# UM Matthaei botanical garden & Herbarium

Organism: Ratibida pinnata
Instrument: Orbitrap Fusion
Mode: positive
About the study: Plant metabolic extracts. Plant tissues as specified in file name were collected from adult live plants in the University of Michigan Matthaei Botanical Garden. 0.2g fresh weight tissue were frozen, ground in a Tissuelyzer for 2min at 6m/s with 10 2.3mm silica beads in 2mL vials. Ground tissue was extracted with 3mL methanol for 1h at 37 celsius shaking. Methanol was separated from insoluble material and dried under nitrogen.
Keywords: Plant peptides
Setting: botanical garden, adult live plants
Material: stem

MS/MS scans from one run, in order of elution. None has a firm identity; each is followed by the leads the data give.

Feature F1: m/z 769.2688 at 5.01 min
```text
x = 769.2659 | rel = 100 | assignment = C37H46NaO16+ precursor
x = 607.2112 | rel = 18
x = 574.2034 | rel = 14
x = 410.1345 | rel = 12 | assignment = C21H23NaO7+•
x = 439.2317 | rel = 8
x = 57.9011 | rel = 5
x = 85.0245 | rel = 5
x = 55.9062 | rel = 4
```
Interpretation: Composition C37H46NaO16+; not identified further. A better scan would help confirm this.

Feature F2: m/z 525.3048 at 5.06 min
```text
x = 525.3035 | rel = 100 | assignment = C26H46NaO9+ precursor
x = 347.2556 | rel = 24 | assignment = C20H36NaO3+
x = 345.2399 | rel = 9 | assignment = C20H34NaO3+
x = 153.1277 | rel = 6 | assignment = C10H17O+
x = 154.1309 | rel = 6
x = 289.0526 | rel = 3 | assignment = C9H14NaO9+
x = 481.2401 | rel = 3 | assignment = C23H38NaO9+ (C3H8 lost)
x = 115.0391 | rel = 2 | assignment = C5H7O3+
x = 201.0369 | rel = 2 | assignment = C6H10NaO6+
x = 81.0704 | rel = 2 | assignment = C6H9+
```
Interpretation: C26H46NaO9+; most likely C26H46O9 as [M+Na]+. No structure assigned.

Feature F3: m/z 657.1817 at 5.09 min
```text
x = 507.1288 | rel = 100 | assignment = C27H23O10+
x = 537.1391 | rel = 75 | assignment = C28H25O11+
x = 561.1379 | rel = 46 | assignment = C30H25O11+ (C2H8O4 lost)
x = 621.1602 | rel = 32 | assignment = C32H29O13+ (2 H2O lost)
x = 603.1485 | rel = 28 | assignment = C32H27O12+ (3 H2O lost)
x = 591.1488 | rel = 23 | assignment = C31H27O12+ (CH6O3 lost)
x = 639.1703 | rel = 14 | assignment = C32H31O14+ (H2O lost)
x = 460.1700 | rel = 13
x = 519.1273 | rel = 12 | assignment = C28H23O10+
x = 585.1367 | rel = 11
```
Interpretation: Ion formula probably C32H33O15+.

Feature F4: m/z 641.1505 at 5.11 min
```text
x = 521.1076 | rel = 100 | assignment = C27H21O11+
x = 641.1510 | rel = 77 | assignment = C31H29O15+ precursor
x = 623.1402 | rel = 76 | assignment = C31H27O14+ (H2O lost)
x = 491.0952 | rel = 38
x = 605.1288 | rel = 36 | assignment = C31H25O13+ (2 H2O lost)
x = 545.1109 | rel = 25
x = 587.1208 | rel = 16 | assignment = C31H23O12+ (3 H2O lost)
x = 575.1184 | rel = 15 | assignment = C30H23O12+ (CH6O3 lost)
x = 551.1207 | rel = 15 | assignment = C28H23O12+ (C3H6O3 lost)
x = 477.1185 | rel = 10 | assignment = C26H21O9+
```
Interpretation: C31H29O15+; most likely C31H28O15 as [M+H]+. No structure assigned.

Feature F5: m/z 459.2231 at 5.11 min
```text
x = 193.1588 | rel = 100 | assignment = C13H21O+
x = 211.1693 | rel = 91 | assignment = C13H23O2+
x = 135.1169 | rel = 90 | assignment = C10H15+
x = 175.1482 | rel = 57 | assignment = C13H19+
x = 109.1016 | rel = 54 | assignment = C8H13+
x = 119.0858 | rel = 38 | assignment = C9H11+
x = 133.1013 | rel = 12 | assignment = C10H13+
x = 95.0860 | rel = 10 | assignment = C7H11+
x = 137.0961 | rel = 9 | assignment = C9H13O+
x = 121.1014 | rel = 8 | assignment = C9H13+
```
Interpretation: [M+H]+ of C22H34O10; a weak lead is CC1=CC(=O)CC(C)(C)C1CCC(C)OC1OC(COC(=O)CC(=O)O)C(O)C(O)C1O or something close to it. Likely class: Fatty Acyls.
Structure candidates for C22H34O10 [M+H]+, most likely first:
CC1=CC(=O)CC(C)(C)C1CCC(C)OC1OC(COC(=O)CC(=O)O)C(O)C(O)C1O, p=0.70
none of these, p=0.30

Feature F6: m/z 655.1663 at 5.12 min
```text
x = 505.1130 | rel = 100 | assignment = C27H21O10+
x = 559.1231 | rel = 53 | assignment = C30H23O11+ (C2H8O4 lost)
x = 535.1236 | rel = 47 | assignment = C28H23O11+
x = 619.1449 | rel = 27 | assignment = C32H27O13+ (2 H2O lost)
x = 601.1328 | rel = 26 | assignment = C32H25O12+ (3 H2O lost)
x = 589.1373 | rel = 14
x = 583.1259 | rel = 13 | assignment = C32H23O11+ (H8O4 lost)
x = 545.1417 | rel = 12
x = 571.1247 | rel = 6 | assignment = C31H23O11+ (CH8O4 lost)
x = 205.0473 | rel = 5
```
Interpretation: C32H31O15+; most likely C32H30O15 as [M+H]+. No structure assigned.

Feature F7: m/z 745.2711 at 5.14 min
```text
x = 357.1332 | rel = 100 | assignment = C20H21O6+
x = 153.0547 | rel = 98 | assignment = C8H9O3+
x = 325.1070 | rel = 76 | assignment = C19H17O5+
x = 339.1227 | rel = 72 | assignment = C20H19O5+
x = 369.1332 | rel = 67 | assignment = C21H21O6+
x = 151.0392 | rel = 52 | assignment = C8H7O3+
x = 337.1075 | rel = 48 | assignment = C20H17O5+
x = 167.0700 | rel = 32 | assignment = C9H11O3+
x = 307.0960 | rel = 27 | assignment = C19H15O4+
x = 191.0698 | rel = 24 | assignment = C11H11O3+
```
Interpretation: C37H45O16+; most likely C37H44O16 as [M+H]+. No structure assigned. Likely class: 2-arylbenzofuran flavonoids.

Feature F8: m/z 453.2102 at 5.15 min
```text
x = 453.2093 | rel = 100 | assignment = C21H34NaO9+ precursor
x = 291.1567 | rel = 16 | assignment = C15H24NaO4+
x = 179.1067 | rel = 8 | assignment = C11H15O2+
x = 363.2679 | rel = 7
x = 435.3249 | rel = 5
x = 123.0807 | rel = 4 | assignment = C8H11O+
x = 137.0960 | rel = 3 | assignment = C9H13O+
x = 95.0860 | rel = 3 | assignment = C7H11+
x = 107.0856 | rel = 2 | assignment = C8H11+
x = 255.2098 | rel = 2
```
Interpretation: Ion formula probably C21H34NaO9+.

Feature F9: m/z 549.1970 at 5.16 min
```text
x = 337.1071 | rel = 100 | assignment = C20H17O5+
x = 167.0703 | rel = 84 | assignment = C9H11O3+
x = 351.1224 | rel = 73 | assignment = C21H19O5+
x = 369.1335 | rel = 70 | assignment = C21H21O6+
x = 339.1231 | rel = 52 | assignment = C20H19O5+
x = 319.0963 | rel = 50
x = 357.1331 | rel = 50 | assignment = C20H21O6+
x = 191.0703 | rel = 43 | assignment = C11H11O3+
x = 217.0858 | rel = 39 | assignment = C13H13O3+
x = 305.0808 | rel = 26
```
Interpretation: [M+H]+ of C27H32O12; a weak lead is COc1cc(C2Oc3c(OC)cc(C=CC=O)cc3C2COC2OC(CO)C(O)C(O)C2O)cc(OC)c1O or something close to it. Likely class: 2-arylbenzofuran flavonoids.
Structure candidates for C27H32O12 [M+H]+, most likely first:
COc1cc(C2Oc3c(OC)cc(C=CC=O)cc3C2COC2OC(CO)C(O)C(O)C2O)cc(OC)c1O, p=0.29
none of these, p=0.71

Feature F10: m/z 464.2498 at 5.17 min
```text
x = 135.1170 | rel = 100 | assignment = C10H15+
x = 93.0704 | rel = 71 | assignment = C7H9+
x = 145.0497 | rel = 49 | assignment = C6H9O4+
x = 85.0290 | rel = 46 | assignment = C4H5O2+
x = 73.0291 | rel = 41 | assignment = C3H5O2+
x = 133.0497 | rel = 41 | assignment = C5H9O4+
x = 115.0394 | rel = 35 | assignment = C5H7O3+
x = 107.0859 | rel = 35 | assignment = C8H11+
x = 97.0289 | rel = 32 | assignment = C5H5O2+
x = 127.0392 | rel = 28 | assignment = C6H7O3+
```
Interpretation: [M+NH4]+ of C21H34O10; a weak lead is CC1(C)C2C=C(COC3OC(COC4OCC(O)(CO)C4O)C(O)C(O)C3O)CC1C2 or something close to it. Likely class: Prenol lipids.
Structure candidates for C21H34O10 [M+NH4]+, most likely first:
CC1(C)C2CC=C(COC3OC(COC4OCC(O)(CO)C4O)C(O)C(O)C3O)C1C2, p=0.07
CC1(C)C2CC=C(COC3OC(COC4OC(CO)C(O)C4O)C(O)C(O)C3O)C1C2, p=0.06
CC1(C)C2C=C(COC3OC(COC4OCC(O)(CO)C4O)C(O)C(O)C3O)CC1C2, p=0.06
CC1(C)C2CC=C(COC3OC(COC4OCC(O)C(O)C4O)C(O)C(O)C3O)C1C2, p=0.05
none of these, p=0.76

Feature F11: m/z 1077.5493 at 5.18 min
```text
x = 471.3471 | rel = 100 | assignment = C30H47O4+
x = 453.3361 | rel = 76 | assignment = C30H45O3+
x = 435.3258 | rel = 26 | assignment = C30H43O2+
x = 381.2771 | rel = 23
x = 765.4446 | rel = 14 | assignment = C41H65O13+
x = 163.0601 | rel = 14 | assignment = C6H11O5+
x = 145.0496 | rel = 13 | assignment = C6H9O4+
x = 179.1068 | rel = 13 | assignment = C11H15O2+
x = 115.0393 | rel = 12 | assignment = C5H7O3+
x = 97.0290 | rel = 11 | assignment = C5H5O2+
```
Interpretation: C52H85O23+; most likely C52H84O23 as [M+H]+. No structure assigned.

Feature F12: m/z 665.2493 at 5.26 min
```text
x = 365.1960 | rel = 100
x = 83.0498 | rel = 75 | assignment = C5H7O+
x = 283.1541 | rel = 52 | assignment = C15H23O5+
x = 151.1119 | rel = 23 | assignment = C10H15O+
x = 247.1328 | rel = 18 | assignment = C15H19O3+
x = 265.1433 | rel = 17 | assignment = C15H21O4+
x = 69.0342 | rel = 15 | assignment = C4H5O+
x = 219.1380 | rel = 11 | assignment = C14H19O2+
x = 179.1069 | rel = 10 | assignment = C11H15O2+
x = 55.0551 | rel = 9 | assignment = C4H7+
```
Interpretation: Ion formula probably C38H37N2O9+. This ion alone may not settle the call.

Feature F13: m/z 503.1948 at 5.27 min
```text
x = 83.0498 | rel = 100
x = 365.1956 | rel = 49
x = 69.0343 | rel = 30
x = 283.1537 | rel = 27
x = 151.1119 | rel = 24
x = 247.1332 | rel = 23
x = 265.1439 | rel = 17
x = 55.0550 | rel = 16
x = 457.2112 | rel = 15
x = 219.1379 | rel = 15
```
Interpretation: Fragments with one fitting formula: 151.1119 C10H15O+, 83.0498 C5H7O+. Tentative formulas, best first: C25H32N2O7P+ (score 0.26, explains 81%).

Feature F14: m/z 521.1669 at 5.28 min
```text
x = 521.1658 | rel = 100 | assignment = C25H29O12+ precursor
x = 503.1548 | rel = 96 | assignment = C25H27O11+ (H2O lost)
x = 401.1240 | rel = 84 | assignment = C21H21O8+
x = 485.1453 | rel = 74 | assignment = C25H25O10+ (2 H2O lost)
x = 425.1262 | rel = 32
x = 455.1327 | rel = 29 | assignment = C24H23O9+ (CH6O3 lost)
x = 371.1123 | rel = 24 | assignment = C20H19O7+
x = 467.1339 | rel = 17 | assignment = C25H23O9+ (3 H2O lost)
x = 431.1352 | rel = 16 | assignment = C22H23O9+ (C3H6O3 lost)
x = 383.1127 | rel = 8 | assignment = C21H19O7+
```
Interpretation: C25H29O12+; most likely C25H28O12 as [M+H]+. No structure assigned.

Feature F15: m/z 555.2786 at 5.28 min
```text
x = 555.2777 | rel = 100 | assignment = C26H44NaO11+ precursor
x = 335.0945 | rel = 20 | assignment = C11H20NaO10+
x = 229.1225 | rel = 12 | assignment = C15H17O2+
x = 333.0790 | rel = 11 | assignment = C11H18NaO10+
x = 147.0438 | rel = 6 | assignment = C9H7O2+
x = 373.1639 | rel = 4
x = 465.9134 | rel = 4
x = 201.1282 | rel = 4 | assignment = C14H17O+
x = 496.0928 | rel = 4
x = 355.1535 | rel = 3
```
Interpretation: Ion formula probably C26H44NaO11+.

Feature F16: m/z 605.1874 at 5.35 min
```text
x = 137.0599 | rel = 100 | assignment = C8H9O2+
x = 321.1122 | rel = 85 | assignment = C20H17O4+
x = 339.1229 | rel = 58 | assignment = C20H19O5+
x = 307.0966 | rel = 53 | assignment = C19H15O4+
x = 327.1230 | rel = 52 | assignment = C19H19O5+
x = 191.0704 | rel = 44 | assignment = C11H11O3+
x = 217.0861 | rel = 39 | assignment = C13H13O3+
x = 357.1334 | rel = 34 | assignment = C20H21O6+
x = 323.1279 | rel = 32 | assignment = C20H19O4+
x = 163.0754 | rel = 29 | assignment = C10H11O2+
```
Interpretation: C29H33O14+; most likely C29H32O14 as [M+H]+. No structure assigned.

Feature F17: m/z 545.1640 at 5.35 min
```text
x = 545.1634 | rel = 100 | assignment = C25H30NaO12+ precursor
x = 317.0845 | rel = 21 | assignment = C11H18NaO9+
x = 413.1225 | rel = 2
x = 229.0676 | rel = 1 | assignment = C8H14NaO6+
x = 251.0677 | rel = 1 | assignment = C14H12NaO3+
x = 425.1158 | rel = 1
x = 358.9405 | rel = 1
x = 376.4584 | rel = 1
```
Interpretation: C25H30NaO12+; most likely C25H30O12 as [M+Na]+. No structure assigned. A better scan would help confirm this.

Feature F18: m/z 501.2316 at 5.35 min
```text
x = 501.2307 | rel = 100 | assignment = C22H38NaO11+ precursor
x = 365.1054 | rel = 24 | assignment = C12H22NaO11+
x = 335.3316 | rel = 5
x = 335.3674 | rel = 5
x = 235.1692 | rel = 4 | assignment = C15H23O2+
x = 321.2382 | rel = 3
x = 374.1120 | rel = 2
x = 278.8824 | rel = 2
x = 159.0206 | rel = 2
x = 225.9315 | rel = 2
```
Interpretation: Ion formula probably C22H38NaO11+. A better scan would help confirm this.

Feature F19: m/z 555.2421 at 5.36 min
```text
x = 333.0793 | rel = 100 | assignment = C11H18NaO10+
x = 335.0947 | rel = 53 | assignment = C11H20NaO10+
```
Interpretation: Ion formula probably C25H40NaO12+.

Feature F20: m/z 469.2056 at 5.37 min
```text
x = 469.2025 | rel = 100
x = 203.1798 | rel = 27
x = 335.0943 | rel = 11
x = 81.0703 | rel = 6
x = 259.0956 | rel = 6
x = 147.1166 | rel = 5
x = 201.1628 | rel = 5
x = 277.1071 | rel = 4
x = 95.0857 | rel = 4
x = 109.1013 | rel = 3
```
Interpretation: Fragments with one fitting formula: 147.1166 C11H15+, 109.1013 C8H13+, 95.0857 C7H11+, 81.0703 C6H9+.

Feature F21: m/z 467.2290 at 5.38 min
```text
x = 81.0705 | rel = 100 | assignment = C6H9+
x = 203.1797 | rel = 92 | assignment = C15H23+
x = 201.1638 | rel = 67 | assignment = C15H21+
x = 82.0737 | rel = 38
x = 137.1327 | rel = 30 | assignment = C10H17+
x = 138.1359 | rel = 28
x = 145.1011 | rel = 26 | assignment = C11H13+
x = 85.0290 | rel = 25 | assignment = C4H5O2+
x = 127.0392 | rel = 25 | assignment = C6H7O3+
x = 97.0290 | rel = 19 | assignment = C5H5O2+
```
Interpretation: Ion formula probably C24H35O9+. This ion alone may not settle the call.

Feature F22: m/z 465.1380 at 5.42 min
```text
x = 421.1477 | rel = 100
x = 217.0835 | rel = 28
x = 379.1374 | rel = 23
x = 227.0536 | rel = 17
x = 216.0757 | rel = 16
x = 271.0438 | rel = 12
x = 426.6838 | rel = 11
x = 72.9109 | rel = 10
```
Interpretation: Mass differences fit CO2 to 421.1477, C3H2O3 to 379.1374. Tentative formulas, best first: C20H26NaO11+ (score 0.33, explains 83%).

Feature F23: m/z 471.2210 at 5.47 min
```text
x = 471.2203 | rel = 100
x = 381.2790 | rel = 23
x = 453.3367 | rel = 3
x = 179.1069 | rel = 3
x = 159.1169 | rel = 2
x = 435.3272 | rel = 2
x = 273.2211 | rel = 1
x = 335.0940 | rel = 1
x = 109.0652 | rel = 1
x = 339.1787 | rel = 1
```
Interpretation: Ion formula probably C21H36NaO10+. A better scan would help confirm this.

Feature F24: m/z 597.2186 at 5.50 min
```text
x = 417.1539 | rel = 100 | assignment = C22H25O8+
x = 233.0807 | rel = 82 | assignment = C13H13O4+
x = 167.0705 | rel = 51 | assignment = C9H11O3+
x = 181.0491 | rel = 47 | assignment = C9H9O4+
x = 263.0920 | rel = 33 | assignment = C14H15O5+
x = 387.1436 | rel = 22 | assignment = C21H23O7+
x = 399.1448 | rel = 15 | assignment = C22H23O7+
x = 187.0756 | rel = 13 | assignment = C12H11O2+
x = 127.0391 | rel = 12 | assignment = C6H7O3+
x = 335.3680 | rel = 9
```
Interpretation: [M+H]+ of C28H36O14; a weak lead is COc1cc(C(=O)C2COC(c3cc(OC)c(OC4OC(CO)C(O)C(O)C4O)c(OC)c3)C2CO)cc(OC)c1O or something close to it. Likely class: Lignan glycosides.

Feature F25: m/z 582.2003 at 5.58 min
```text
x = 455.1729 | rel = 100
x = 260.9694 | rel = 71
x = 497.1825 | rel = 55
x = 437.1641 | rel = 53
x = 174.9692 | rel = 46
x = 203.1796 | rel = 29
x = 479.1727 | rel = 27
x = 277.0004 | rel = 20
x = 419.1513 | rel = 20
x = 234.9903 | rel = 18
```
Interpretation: Unassigned.

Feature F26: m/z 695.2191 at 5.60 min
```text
x = 557.1648 | rel = 100 | assignment = C28H29O12+
x = 425.1237 | rel = 92 | assignment = C23H21O8+
x = 479.1340 | rel = 65
x = 509.1447 | rel = 62
x = 581.1660 | rel = 44 | assignment = C30H29O12+
x = 527.1545 | rel = 43 | assignment = C27H27O11+
x = 437.1235 | rel = 32 | assignment = C24H21O8+
x = 449.1255 | rel = 30
x = 539.1583 | rel = 29
x = 491.1344 | rel = 27
```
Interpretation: C32H39O17+; most likely C32H38O17 as [M+H]+. No structure assigned. A better scan would help confirm this.

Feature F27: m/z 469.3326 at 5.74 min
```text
x = 469.3320 | rel = 100 | assignment = C30H45O4+ precursor
x = 259.0962 | rel = 13 | assignment = C15H15O4+
x = 425.1796 | rel = 11
x = 365.2497 | rel = 6
x = 215.0715 | rel = 6 | assignment = C13H11O3+
x = 129.1052 | rel = 5
x = 81.0710 | rel = 5 | assignment = C6H9+
```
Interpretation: Ion formula probably C30H45O4+. A better scan would help confirm this.

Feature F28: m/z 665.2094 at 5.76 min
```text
x = 509.1449 | rel = 100
x = 527.1554 | rel = 84 | assignment = C27H27O11+
x = 479.1339 | rel = 52
x = 491.1343 | rel = 42
x = 425.1234 | rel = 35 | assignment = C23H21O8+
x = 611.1760 | rel = 31 | assignment = C31H31O13+ (3 H2O lost)
x = 581.1661 | rel = 30 | assignment = C30H29O12+ (CH8O4 lost)
x = 449.1238 | rel = 24
x = 391.0809 | rel = 19
x = 437.1242 | rel = 19 | assignment = C24H21O8+
```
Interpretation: C31H37O16+; most likely C31H36O16 as [M+H]+. No structure assigned.

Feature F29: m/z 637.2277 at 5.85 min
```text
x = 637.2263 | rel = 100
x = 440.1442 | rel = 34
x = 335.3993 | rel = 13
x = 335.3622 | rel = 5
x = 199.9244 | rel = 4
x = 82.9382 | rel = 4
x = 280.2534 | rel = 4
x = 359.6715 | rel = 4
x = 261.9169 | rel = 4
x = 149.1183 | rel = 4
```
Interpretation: Ion formula probably C32H38NaO12+. A better scan would help confirm this.

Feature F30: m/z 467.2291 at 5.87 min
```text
x = 201.1639 | rel = 100 | assignment = C15H21+
x = 203.1796 | rel = 35 | assignment = C15H23+
x = 145.1014 | rel = 19 | assignment = C11H13+
x = 159.1170 | rel = 16 | assignment = C12H15+
x = 127.0392 | rel = 14 | assignment = C6H7O3+
x = 85.0291 | rel = 9 | assignment = C4H5O2+
x = 109.0287 | rel = 7 | assignment = C6H5O2+
x = 109.1015 | rel = 6 | assignment = C8H13+
x = 95.0859 | rel = 6 | assignment = C7H11+
x = 159.0290 | rel = 5 | assignment = C6H7O5+
```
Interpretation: Ion formula probably C24H35O9+. A better scan would help confirm this.

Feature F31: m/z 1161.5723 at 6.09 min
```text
x = 453.3366 | rel = 100 | assignment = C30H45O3+
x = 471.3467 | rel = 97 | assignment = C30H47O4+
x = 97.0289 | rel = 83 | assignment = C5H5O2+
x = 435.3268 | rel = 47 | assignment = C30H43O2+
x = 381.2797 | rel = 34 | assignment = C26H37O2+
x = 157.0498 | rel = 21 | assignment = C7H9O4+
x = 837.4229 | rel = 21
x = 179.1067 | rel = 20 | assignment = C11H15O2+
x = 217.0707 | rel = 17 | assignment = C9H13O6+
x = 163.0607 | rel = 16 | assignment = C6H11O5+
```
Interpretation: Ion formula probably C56H89O25+.

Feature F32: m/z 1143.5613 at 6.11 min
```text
x = 97.0289 | rel = 100 | assignment = C5H5O2+
x = 381.2799 | rel = 31 | assignment = C26H37O2+
x = 179.1067 | rel = 30 | assignment = C11H15O2+
x = 109.0651 | rel = 29 | assignment = C7H9O+
x = 157.0498 | rel = 28 | assignment = C7H9O4+
x = 453.3360 | rel = 25
x = 435.3260 | rel = 24 | assignment = C30H43O2+
x = 363.2690 | rel = 20 | assignment = C26H35O+
x = 837.4316 | rel = 20
x = 217.0714 | rel = 18 | assignment = C9H13O6+
```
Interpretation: Composition C54H88NaO24+; not identified further. A better scan would help confirm this.

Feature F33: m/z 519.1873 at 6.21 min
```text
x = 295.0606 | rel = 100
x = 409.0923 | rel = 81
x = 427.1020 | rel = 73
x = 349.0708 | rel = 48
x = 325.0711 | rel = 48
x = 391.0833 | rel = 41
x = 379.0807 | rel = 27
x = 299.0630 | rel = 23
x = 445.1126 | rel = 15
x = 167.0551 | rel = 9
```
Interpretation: C26H31O11+; most likely C26H30O11 as [M+H]+. No structure assigned. Some main peaks are unassigned, so the spectrum may be mixed.

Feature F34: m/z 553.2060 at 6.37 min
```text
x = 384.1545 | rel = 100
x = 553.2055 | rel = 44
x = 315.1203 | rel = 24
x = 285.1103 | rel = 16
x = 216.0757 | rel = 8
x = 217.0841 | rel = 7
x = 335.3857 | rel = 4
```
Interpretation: Tentative formulas, best first: C28H34NaO10+ (score 0.10, explains 77%).
